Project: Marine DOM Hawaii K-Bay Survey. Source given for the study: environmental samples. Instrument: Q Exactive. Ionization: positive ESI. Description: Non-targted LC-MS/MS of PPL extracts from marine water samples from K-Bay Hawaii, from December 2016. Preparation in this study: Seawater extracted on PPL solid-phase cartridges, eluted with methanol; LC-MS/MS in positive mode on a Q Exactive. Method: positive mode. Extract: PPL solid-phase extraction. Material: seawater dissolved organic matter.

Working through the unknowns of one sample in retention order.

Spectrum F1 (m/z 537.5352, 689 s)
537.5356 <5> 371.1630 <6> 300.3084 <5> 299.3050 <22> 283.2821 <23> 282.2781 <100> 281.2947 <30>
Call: No formula scored well. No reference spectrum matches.

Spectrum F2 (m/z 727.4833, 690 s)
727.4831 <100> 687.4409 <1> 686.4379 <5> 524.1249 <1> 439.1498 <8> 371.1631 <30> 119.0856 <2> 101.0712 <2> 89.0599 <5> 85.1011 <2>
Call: Small ions: 119.0856 C9H11+, 101.0712 C4H9N2O+, 89.0599 C4H9O2+, 85.1011 C6H13+. Possible markers: 89.0599 (polyethylene glycol unit). No formula scored well. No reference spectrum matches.

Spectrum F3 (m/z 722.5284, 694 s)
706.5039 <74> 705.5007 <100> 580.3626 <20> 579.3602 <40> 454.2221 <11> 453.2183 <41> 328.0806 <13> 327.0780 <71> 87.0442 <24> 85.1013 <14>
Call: Small ions: 87.0442 C4H7O2+, 85.1013 C6H13+. No formula scored well. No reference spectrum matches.

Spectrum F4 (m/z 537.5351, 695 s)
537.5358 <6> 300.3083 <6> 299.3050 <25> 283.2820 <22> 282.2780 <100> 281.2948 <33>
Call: No formula scored well. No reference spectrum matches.

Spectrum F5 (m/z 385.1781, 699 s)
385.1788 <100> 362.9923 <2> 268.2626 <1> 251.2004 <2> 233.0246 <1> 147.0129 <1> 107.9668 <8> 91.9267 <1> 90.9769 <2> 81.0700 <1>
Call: Small ions: 81.0700 C6H9+. No formula scored well. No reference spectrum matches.

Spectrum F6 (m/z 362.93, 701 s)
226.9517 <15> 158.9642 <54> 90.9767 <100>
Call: Probably not a sample metabolite as such: salt cluster ion, C2H9O10SNa6+.

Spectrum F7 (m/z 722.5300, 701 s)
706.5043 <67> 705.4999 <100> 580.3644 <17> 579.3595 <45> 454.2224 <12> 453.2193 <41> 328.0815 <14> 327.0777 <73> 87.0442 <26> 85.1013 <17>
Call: Small ions: 87.0442 C4H7O2+, 85.1013 C6H13+. No formula scored well. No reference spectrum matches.

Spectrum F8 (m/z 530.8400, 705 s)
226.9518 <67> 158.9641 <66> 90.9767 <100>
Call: Probably not a sample metabolite as such: salt cluster ion, C5H9O12Cl2Na7K+.

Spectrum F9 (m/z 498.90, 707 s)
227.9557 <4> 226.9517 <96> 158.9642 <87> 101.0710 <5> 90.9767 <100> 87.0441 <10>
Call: Probably not a sample metabolite as such: salt cluster ion, C7H3O10F6Na6+.

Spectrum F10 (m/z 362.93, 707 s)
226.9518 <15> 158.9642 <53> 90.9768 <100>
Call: Probably not a sample metabolite as such: salt cluster ion, C2H9O10SNa6+.

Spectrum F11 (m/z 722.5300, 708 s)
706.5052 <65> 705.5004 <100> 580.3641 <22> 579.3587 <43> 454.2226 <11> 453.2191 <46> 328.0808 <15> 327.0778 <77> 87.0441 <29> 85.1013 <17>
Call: Small ions: 87.0441 C4H7O2+, 85.1013 C6H13+. No formula scored well. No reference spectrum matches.

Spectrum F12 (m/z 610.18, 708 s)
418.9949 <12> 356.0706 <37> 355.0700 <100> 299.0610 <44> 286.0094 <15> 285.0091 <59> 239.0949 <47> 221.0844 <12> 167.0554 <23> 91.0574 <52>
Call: Reads as siloxane background ion.

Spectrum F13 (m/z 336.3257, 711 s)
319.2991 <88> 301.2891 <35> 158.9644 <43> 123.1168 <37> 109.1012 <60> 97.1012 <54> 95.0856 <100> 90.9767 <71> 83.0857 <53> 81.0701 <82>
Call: Small ions: 123.1168 C9H15+, 109.1012 C8H13+, 97.1012 C7H13+, 95.0856 C7H11+, 83.0857 C6H11+, 81.0701 C6H9+. No formula scored well. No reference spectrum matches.

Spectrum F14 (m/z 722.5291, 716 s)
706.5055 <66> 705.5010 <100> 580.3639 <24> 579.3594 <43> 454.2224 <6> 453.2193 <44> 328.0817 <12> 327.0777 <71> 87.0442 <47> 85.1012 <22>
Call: Small ions: 87.0442 C4H7O2+, 85.1012 C6H13+. No formula scored well. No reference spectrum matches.

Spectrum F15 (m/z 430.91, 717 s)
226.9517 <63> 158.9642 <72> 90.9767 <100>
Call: Reads as inorganic or metal-containing ion.

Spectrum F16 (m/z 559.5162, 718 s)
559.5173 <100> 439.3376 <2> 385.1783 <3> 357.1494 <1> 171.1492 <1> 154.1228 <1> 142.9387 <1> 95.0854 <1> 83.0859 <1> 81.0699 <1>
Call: Small ions: 95.0854 C7H11+, 83.0859 C6H11+, 81.0699 C6H9+. No formula scored well. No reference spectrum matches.

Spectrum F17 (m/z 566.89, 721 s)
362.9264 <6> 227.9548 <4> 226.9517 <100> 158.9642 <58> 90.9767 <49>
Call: Reads as inorganic or metal-containing ion.

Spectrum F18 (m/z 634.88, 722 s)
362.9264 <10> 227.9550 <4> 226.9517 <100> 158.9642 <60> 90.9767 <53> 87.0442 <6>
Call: Reads as inorganic or metal-containing ion.

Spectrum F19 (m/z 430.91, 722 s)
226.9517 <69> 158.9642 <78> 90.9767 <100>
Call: Reads as inorganic or metal-containing ion.

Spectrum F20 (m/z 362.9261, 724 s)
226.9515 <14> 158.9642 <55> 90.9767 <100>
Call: Probably not a sample metabolite as such: salt cluster ion, C5H5O10Na6+.

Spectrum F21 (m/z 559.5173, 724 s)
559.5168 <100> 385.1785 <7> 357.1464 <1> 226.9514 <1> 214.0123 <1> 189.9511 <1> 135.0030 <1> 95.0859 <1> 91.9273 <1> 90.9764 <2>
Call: Small ions: 95.0859 C7H11+. No formula scored well. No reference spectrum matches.

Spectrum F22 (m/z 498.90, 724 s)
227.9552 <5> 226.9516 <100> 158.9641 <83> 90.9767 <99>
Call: Probably not a sample metabolite as such: salt cluster ion, C7H3O10F6Na6+.

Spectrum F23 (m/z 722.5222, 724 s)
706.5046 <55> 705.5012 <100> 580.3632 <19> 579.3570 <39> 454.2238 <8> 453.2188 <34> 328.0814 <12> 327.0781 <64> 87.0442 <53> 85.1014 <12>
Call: Small ions: 87.0442 C4H7O2+, 85.1014 C6H13+. No formula scored well. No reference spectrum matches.

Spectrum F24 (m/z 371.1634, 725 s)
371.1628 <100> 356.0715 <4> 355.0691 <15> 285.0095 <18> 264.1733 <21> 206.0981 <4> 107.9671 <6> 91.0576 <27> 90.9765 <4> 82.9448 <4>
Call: Reads as metal adduct ion.

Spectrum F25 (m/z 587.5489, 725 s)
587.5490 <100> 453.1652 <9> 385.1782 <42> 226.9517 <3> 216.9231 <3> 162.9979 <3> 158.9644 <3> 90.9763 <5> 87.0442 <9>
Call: Reads as inorganic or metal-containing ion. This scan alone may not settle the call.

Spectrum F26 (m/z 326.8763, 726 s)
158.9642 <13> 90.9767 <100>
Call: Probably not a sample metabolite as such: salt cluster ion, C2H6O6Cl2Na4K+.

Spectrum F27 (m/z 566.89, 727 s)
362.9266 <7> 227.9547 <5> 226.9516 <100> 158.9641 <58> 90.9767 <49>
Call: Reads as inorganic or metal-containing ion.

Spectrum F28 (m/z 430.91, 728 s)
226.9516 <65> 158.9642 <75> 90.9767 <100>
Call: Reads as inorganic or metal-containing ion.

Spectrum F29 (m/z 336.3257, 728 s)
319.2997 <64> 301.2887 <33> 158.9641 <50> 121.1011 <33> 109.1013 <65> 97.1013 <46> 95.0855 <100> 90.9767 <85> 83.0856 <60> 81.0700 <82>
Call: Small ions: 121.1011 C9H13+, 109.1013 C8H13+, 97.1013 C7H13+, 95.0855 C7H11+, 83.0856 C6H11+, 81.0700 C6H9+. No formula scored well. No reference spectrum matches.

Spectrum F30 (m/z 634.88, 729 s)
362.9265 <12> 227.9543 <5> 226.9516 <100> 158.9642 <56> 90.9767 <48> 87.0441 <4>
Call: Reads as inorganic or metal-containing ion.

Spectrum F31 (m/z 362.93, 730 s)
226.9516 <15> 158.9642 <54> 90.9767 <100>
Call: Probably not a sample metabolite as such: salt cluster ion, C2H9O10SNa6+.

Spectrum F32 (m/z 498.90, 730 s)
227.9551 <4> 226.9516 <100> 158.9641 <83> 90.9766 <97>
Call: Probably not a sample metabolite as such: salt cluster ion, C7H3O10F6Na6+.

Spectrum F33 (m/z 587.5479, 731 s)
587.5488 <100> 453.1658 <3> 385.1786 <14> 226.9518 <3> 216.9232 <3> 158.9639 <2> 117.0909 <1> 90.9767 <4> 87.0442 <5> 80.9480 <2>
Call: Reads as inorganic or metal-containing ion. This scan alone may not settle the call.

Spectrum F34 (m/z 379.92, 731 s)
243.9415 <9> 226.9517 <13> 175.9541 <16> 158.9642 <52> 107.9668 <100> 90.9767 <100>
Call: Reads as inorganic or metal-containing ion.
